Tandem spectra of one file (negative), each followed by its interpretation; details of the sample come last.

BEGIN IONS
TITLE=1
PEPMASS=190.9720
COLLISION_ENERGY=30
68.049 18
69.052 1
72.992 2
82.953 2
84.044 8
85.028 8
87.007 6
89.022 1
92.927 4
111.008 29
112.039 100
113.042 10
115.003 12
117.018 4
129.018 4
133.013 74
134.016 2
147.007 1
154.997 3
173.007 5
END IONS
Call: Not annotated. RT 1.5 min.

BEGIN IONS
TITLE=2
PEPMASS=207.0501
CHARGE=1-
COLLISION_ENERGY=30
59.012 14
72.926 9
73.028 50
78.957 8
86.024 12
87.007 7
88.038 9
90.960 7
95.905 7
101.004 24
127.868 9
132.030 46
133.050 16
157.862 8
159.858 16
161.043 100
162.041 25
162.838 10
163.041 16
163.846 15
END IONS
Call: Composition C7H11O7-; not identified further. A better scan would help confirm this. Some main peaks are unassigned, so the spectrum may be mixed. RT 1.6 min.

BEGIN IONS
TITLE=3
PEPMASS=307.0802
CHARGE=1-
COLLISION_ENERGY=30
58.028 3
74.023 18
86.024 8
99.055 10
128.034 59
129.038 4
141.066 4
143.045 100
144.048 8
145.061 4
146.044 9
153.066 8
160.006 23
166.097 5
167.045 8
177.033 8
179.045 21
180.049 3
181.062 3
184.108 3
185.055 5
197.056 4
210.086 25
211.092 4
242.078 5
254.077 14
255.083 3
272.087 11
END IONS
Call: No confident match or formula. RT 1.7 min.

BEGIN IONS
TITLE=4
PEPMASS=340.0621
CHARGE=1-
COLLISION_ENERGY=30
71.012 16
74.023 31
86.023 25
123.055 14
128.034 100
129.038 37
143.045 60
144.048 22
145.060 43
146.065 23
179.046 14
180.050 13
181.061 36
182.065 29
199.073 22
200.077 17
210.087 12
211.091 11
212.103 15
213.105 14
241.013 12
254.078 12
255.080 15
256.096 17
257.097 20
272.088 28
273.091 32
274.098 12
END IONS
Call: Not annotated. RT 1.7 min.

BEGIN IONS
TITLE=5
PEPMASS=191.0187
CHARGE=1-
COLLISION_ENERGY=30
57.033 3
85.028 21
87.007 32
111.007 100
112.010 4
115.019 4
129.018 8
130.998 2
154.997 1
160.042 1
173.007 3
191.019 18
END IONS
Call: No confident match or formula. RT 1.7 min.

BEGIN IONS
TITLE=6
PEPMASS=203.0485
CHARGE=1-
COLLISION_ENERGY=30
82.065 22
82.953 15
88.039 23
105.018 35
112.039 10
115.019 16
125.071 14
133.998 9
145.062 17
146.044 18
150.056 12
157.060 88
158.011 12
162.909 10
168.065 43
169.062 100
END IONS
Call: No confident match or formula. RT 1.8 min.

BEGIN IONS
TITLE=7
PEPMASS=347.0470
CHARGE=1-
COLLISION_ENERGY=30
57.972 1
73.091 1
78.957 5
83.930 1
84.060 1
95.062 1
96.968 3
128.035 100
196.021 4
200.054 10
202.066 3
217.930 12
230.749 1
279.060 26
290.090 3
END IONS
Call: No confident match or formula. RT 1.9 min.

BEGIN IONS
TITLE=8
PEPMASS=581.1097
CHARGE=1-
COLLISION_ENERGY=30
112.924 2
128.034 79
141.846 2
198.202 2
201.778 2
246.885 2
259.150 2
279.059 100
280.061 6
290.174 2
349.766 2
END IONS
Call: Candidate ion formulas, none certain: C20H25N2O18-, score 0.13. RT 1.9 min.

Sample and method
Organism or sample type: Homo sapiens
Instrument: Agilent 6545 QTOF
Preparation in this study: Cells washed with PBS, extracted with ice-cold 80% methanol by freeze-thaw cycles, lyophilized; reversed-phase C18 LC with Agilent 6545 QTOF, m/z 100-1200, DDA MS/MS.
Study design: Metabolomic profiling of triple-negative breast cancer MDA-MB-231 cells with or without knockdown of the histone demethylase KDM2B. Control (empty vector) and shKDM2B cells were compared, with four biological replicates each, in positive and negative ionization modes.
Extract: 80% methanol
Material: breast cancer cells
Strain: MDA-MB-231
Genotype: KDM2B knockdown (shKDM2B)
Study: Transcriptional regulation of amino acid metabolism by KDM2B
